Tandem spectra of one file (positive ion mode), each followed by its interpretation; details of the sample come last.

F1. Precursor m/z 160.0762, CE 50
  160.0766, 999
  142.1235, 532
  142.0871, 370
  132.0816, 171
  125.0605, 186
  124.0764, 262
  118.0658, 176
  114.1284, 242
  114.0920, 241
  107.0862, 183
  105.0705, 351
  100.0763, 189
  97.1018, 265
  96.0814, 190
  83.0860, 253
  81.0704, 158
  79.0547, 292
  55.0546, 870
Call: Tentative composition C10H10NO+.

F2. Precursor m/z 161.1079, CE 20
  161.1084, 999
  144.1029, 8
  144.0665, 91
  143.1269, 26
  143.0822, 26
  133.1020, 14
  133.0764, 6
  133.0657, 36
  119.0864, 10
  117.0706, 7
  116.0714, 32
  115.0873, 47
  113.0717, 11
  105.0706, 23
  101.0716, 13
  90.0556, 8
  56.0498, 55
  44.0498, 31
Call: Ion formula C10H13N2+; adduct and structure open. This scan alone may not settle the call.

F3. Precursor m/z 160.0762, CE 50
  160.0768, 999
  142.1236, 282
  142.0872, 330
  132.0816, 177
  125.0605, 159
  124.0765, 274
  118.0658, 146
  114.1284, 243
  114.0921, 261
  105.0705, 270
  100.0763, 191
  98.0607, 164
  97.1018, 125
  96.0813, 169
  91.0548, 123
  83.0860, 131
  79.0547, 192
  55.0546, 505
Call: Tentative composition C10H10NO+.

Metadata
Instrument: Thermo Orbitrap Exploris 480
Material: feces
Extract: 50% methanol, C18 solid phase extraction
Clinical group: healthy control
Run details: sample source: Fecal sample; condition: Control; chromatography: Reversed phase; CORTECS UPLC T3 (50 x 2.1mm, 1.6um)
Dataset: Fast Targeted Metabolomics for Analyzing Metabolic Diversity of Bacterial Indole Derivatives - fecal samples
